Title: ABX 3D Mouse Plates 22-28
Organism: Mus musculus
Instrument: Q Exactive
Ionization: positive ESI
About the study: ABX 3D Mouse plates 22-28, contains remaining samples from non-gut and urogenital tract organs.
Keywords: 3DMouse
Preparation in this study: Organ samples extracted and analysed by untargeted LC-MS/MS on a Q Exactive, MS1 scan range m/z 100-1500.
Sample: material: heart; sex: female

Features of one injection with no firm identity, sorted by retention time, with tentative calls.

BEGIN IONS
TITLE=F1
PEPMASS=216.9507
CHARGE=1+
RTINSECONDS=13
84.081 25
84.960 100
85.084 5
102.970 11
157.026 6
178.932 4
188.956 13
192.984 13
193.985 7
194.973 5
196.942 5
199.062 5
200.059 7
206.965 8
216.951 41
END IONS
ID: Likely inorganic or metal-containing ion. (p = 0.80)

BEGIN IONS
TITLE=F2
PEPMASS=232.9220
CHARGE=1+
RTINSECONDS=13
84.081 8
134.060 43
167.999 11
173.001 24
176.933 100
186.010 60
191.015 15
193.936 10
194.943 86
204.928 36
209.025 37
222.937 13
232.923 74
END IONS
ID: Likely inorganic or metal-containing ion. A better scan would help confirm this. (p = 0.77)

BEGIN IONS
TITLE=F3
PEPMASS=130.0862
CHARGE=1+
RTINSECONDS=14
84.045 100 C4H6NO+
84.081 72 C5H10N+
85.028 5 C4H5O2+
85.048 3
102.055 3
130.086 28 C6H12NO2+ precursor
END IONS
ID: Tentatively Pipecolic acid, O=C(O)C1CCCCN1 (C6H11NO2, [M+H]+). Class: Carboxylic acids and derivatives. (p = 0.70).
Chance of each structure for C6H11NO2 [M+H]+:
  70% Pipecolic acid, O=C(O)C1CCCCN1
  30% not listed

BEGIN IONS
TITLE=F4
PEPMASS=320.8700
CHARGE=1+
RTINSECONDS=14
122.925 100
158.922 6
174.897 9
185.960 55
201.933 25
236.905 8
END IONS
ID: Likely inorganic or metal-containing ion. (p = 0.80)

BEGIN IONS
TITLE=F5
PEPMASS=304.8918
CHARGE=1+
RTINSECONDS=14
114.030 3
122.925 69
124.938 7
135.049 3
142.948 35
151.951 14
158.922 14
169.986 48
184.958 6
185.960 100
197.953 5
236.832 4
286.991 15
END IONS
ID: Likely inorganic or metal-containing ion. (p = 0.80)

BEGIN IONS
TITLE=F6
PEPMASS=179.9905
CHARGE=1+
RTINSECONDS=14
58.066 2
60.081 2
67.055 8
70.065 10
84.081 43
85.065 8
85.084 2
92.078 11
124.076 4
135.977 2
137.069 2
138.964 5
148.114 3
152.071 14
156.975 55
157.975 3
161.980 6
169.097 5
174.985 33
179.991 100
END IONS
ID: Likely inorganic or metal-containing ion. A better scan would help confirm this. (p = 0.78)

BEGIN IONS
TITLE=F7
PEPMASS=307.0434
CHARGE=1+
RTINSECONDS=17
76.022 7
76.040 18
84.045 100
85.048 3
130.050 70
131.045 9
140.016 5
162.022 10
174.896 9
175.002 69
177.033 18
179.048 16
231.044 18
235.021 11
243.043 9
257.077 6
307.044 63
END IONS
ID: Neutral losses: C5H8O4 to 175.002. Low-mass fragments fit 130.050 C5H8NO3+, 84.045 C4H6NO+, 76.040 C2H6NO2+. Often a marker: 84.045 (glutamate or glutamine fragment); isomers are possible. Tentative formulas, best first: C8H12N4O7P+, score 0.27.

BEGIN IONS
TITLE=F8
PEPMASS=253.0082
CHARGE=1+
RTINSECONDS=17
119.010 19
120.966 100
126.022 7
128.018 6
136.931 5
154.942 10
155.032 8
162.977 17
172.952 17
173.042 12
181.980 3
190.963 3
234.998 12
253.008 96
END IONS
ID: The ion is C5H11NaO8P+.

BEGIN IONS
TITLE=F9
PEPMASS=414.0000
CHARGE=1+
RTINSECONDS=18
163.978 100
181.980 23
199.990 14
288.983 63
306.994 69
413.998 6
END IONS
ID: Tentative formulas, best first: C15H7F3N3O6S+, score 0.10.

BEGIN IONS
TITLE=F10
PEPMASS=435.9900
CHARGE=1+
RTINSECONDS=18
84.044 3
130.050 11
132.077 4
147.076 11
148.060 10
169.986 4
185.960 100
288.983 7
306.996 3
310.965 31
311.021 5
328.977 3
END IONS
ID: Low-mass fragments fit 147.076 C5H11N2O3+, 130.050 C5H8NO3+.

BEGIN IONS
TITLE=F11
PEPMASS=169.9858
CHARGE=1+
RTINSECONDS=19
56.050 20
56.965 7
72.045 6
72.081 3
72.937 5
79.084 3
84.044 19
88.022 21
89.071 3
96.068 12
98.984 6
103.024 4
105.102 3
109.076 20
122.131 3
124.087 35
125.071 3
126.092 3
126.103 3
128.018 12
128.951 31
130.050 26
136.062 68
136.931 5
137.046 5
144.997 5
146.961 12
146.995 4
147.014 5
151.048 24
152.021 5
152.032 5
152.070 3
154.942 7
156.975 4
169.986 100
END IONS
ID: Likely inorganic or metal-containing ion. A better scan would help confirm this. (p = 0.78)

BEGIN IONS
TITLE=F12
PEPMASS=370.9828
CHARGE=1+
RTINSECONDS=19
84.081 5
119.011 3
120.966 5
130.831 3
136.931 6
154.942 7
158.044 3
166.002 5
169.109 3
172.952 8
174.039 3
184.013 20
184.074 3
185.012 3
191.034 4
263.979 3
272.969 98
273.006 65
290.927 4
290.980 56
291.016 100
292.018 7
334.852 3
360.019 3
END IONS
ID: Likely inorganic or metal-containing ion. A better scan would help confirm this. (p = 0.72)

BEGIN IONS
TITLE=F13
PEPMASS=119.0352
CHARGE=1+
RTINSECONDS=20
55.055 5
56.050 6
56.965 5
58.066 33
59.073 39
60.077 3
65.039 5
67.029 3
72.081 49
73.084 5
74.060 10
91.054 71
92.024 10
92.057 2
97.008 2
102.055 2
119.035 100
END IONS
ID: The ion is C5H3N4+. This ion alone may not settle the call.

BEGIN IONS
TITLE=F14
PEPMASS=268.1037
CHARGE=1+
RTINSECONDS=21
136.062 100 C5H6N5+ protonated adenine
137.046 43 C5H5N4O+
268.104 11 C10H14N5O4+ precursor
END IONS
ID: Likely Adenosine, Nc1ncnc2c1ncn2C1OC(CO)C(O)C1O (C10H13N5O4, [M+H]+). Class: Purine nucleosides. (p = 0.83).
Chance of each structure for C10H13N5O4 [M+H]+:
  83% Adenosine, Nc1ncnc2c1ncn2C1OC(CO)C(O)C1O
  17% not listed

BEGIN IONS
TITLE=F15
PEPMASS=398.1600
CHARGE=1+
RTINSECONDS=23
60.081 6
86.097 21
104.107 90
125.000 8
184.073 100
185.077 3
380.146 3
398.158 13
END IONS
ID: Low-mass fragments fit 104.107 C5H14NO+, 86.097 C5H12N+, 60.081 C3H10N+. Often a marker: 104.107 (choline); isomers are possible.

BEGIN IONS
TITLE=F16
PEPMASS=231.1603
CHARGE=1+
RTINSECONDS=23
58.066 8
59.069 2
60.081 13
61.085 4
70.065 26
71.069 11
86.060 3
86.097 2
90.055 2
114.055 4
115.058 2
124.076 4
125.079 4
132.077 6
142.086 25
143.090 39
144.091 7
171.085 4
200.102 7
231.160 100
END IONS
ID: Low-mass fragments fit 70.065 C4H8N+, 60.081 C3H10N+, 58.066 C3H8N+. Often a marker: 70.065 (proline immonium); isomers are possible.
